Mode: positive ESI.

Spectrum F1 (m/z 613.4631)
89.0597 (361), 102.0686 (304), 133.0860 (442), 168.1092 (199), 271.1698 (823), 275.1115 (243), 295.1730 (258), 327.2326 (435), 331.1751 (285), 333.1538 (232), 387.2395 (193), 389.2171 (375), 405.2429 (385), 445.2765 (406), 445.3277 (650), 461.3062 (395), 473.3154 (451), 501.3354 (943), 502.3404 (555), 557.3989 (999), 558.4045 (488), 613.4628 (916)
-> Neutral losses: C4H8 to 557.3989. Low-mass fragments fit 133.0860 C6H13O3+, 89.0597 C4H9O2+. Elutes at 6.7 min.

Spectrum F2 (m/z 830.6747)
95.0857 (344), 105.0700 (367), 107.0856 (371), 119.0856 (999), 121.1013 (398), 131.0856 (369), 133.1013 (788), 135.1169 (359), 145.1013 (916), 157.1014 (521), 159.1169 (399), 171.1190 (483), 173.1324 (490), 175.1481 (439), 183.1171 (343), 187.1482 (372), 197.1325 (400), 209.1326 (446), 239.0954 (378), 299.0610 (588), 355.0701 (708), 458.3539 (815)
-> Low-mass fragments fit 173.1324 C13H17+, 159.1169 C12H15+, 157.1014 C12H13+, 145.1013 C11H13+, 135.1169 C10H15+, 133.1013 C10H13+, 131.0856 C10H11+, 121.1013 C9H13+, 119.0856 C9H11+, 107.0856 C8H11+, 105.0700 C8H9+, 95.0857 C7H11+. Elutes at 6.5 min.

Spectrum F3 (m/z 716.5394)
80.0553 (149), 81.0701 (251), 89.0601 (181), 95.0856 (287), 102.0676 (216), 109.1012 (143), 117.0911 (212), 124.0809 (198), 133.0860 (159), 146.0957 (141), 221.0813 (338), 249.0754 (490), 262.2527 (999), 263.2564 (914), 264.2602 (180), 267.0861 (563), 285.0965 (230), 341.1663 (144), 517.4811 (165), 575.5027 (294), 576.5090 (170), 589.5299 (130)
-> Low-mass fragments fit 133.0860 C6H13O3+, 117.0911 C6H13O2+, 109.1012 C8H13+, 95.0856 C7H11+, 89.0601 C4H9O2+, 81.0701 C6H9+. Elutes at 6.4 min.

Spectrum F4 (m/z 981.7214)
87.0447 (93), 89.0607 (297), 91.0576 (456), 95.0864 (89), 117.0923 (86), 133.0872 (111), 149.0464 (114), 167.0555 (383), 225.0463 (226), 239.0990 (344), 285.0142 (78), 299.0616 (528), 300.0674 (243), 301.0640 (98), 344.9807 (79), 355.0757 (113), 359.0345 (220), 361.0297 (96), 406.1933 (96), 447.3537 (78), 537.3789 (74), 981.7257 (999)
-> Low-mass fragments fit 95.0864 C7H11+, 87.0447 C4H7O2+. Elutes at 6.9 min.

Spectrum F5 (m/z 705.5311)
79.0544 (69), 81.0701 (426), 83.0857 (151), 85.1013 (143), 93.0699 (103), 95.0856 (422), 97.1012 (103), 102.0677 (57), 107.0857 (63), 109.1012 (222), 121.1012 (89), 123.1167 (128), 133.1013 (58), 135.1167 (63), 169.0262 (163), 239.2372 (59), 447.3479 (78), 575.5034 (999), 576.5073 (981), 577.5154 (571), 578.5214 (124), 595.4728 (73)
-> Low-mass fragments fit 135.1167 C10H15+, 133.1013 C10H13+, 123.1167 C9H15+, 121.1012 C9H13+, 109.1012 C8H13+, 107.0857 C8H11+, 97.1012 C7H13+, 95.0856 C7H11+, 93.0699 C7H9+, 85.1013 C6H13+, 83.0857 C6H11+, 81.0701 C6H9+, 79.0544 C6H7+. Elutes at 6.5 min.

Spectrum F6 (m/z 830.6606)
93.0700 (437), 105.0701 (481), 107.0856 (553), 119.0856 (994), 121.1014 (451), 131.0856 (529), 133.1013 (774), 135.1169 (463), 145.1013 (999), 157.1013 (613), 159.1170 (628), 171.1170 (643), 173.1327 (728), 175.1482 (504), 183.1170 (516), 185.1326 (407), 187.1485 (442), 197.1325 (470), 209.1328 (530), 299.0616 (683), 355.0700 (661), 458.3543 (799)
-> Low-mass fragments fit 173.1327 C13H17+, 171.1170 C13H15+, 159.1170 C12H15+, 157.1013 C12H13+, 145.1013 C11H13+, 135.1169 C10H15+, 133.1013 C10H13+, 131.0856 C10H11+, 121.1014 C9H13+, 119.0856 C9H11+, 107.0856 C8H11+, 105.0701 C8H9+, 93.0700 C7H9+. Elutes at 6.4 min.

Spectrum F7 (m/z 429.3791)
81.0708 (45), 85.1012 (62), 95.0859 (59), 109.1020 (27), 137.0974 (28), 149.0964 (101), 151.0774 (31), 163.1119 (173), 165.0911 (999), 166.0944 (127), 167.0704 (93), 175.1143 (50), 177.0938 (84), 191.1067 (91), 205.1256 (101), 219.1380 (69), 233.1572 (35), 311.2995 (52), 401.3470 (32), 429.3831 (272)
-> Low-mass fragments fit 163.1119 C11H15O+, 149.0964 C10H13O+, 95.0859 C7H11+, 85.1012 C6H13+. Elutes at 6.7 min.

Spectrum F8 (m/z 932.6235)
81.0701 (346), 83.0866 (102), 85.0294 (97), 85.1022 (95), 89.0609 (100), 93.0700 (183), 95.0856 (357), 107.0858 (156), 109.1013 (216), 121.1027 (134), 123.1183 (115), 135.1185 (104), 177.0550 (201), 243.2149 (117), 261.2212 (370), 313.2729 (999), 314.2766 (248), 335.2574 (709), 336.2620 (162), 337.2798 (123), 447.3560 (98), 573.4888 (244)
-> Tentatively the lipid PI 40:4 (C49H87O13P, [M+NH4]+). This ion alone may not settle the call. Elutes at 6.6 min.
Fragment ions: 81.0701 C6H9+; 83.0866 C6H11+; 85.0294 C4H5O2+; 85.1022 C6H13+; 93.0700 C7H9+; 95.0856 C7H11+; 107.0858 C8H11+; 109.1013 C8H13+; 177.0550 C10H9O3+; 261.2212 C18H29O+; 313.2729 C19H37O3+; 335.2574 C21H35O3+; 573.4888 C37H65O4+

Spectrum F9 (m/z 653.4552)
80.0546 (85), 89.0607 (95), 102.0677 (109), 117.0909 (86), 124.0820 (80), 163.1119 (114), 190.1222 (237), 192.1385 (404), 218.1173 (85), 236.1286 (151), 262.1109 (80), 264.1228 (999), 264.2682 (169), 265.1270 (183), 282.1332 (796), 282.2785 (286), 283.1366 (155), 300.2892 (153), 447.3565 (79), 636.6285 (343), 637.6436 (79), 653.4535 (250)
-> Low-mass fragments fit 163.1119 C11H15O+. Elutes at 6.7 min.

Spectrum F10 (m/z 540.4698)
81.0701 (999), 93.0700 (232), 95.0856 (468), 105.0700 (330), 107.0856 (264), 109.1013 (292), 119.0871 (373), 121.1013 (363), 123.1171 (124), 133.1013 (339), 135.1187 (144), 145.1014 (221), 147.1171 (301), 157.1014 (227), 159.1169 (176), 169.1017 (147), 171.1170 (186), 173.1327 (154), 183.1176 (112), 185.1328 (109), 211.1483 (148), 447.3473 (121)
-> Low-mass fragments fit 173.1327 C13H17+, 171.1170 C13H15+, 169.1017 C13H13+, 159.1169 C12H15+, 157.1014 C12H13+, 147.1171 C11H15+, 145.1014 C11H13+, 133.1013 C10H13+, 123.1171 C9H15+, 121.1013 C9H13+, 109.1013 C8H13+, 107.0856 C8H11+, 105.0700 C8H9+, 95.0856 C7H11+, 93.0700 C7H9+, 81.0701 C6H9+. Elutes at 6.3 min.

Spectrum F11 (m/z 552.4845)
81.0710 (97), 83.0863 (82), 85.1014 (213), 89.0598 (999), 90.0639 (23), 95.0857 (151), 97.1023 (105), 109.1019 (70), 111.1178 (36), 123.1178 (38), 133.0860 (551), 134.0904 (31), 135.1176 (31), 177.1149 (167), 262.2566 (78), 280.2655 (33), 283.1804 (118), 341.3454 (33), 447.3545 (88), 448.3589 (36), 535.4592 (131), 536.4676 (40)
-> Tentatively CCCCCCCCCCCCCCCCCCOCCOCCOCCOCCOCCOCCO or a related isomer (C30H62O7, [M+NH4]+). Class: Organooxygen compounds. Elutes at 6.3 min.
Fragment ions: 83.0863 C6H11+; 85.1014 C6H13+; 95.0857 C7H11+; 109.1019 C8H13+; 535.4592 C30H63O7+ loss of NH3
Ranked candidates for C30H62O7 [M+NH4]+: CCCCCCCCCCCCCCCCCCOCCOCCOCCOCCOCCOCCO 56%; other 44%

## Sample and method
Sample origin: Zea mays
Mass spectrometer: Q-Exactive
Preparation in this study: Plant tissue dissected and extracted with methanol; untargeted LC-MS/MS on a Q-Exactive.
Treatment: untreated control
Material: corn plant tissue
Extract: methanol
Study: Corn-Bacillus Interaction V
MassIVE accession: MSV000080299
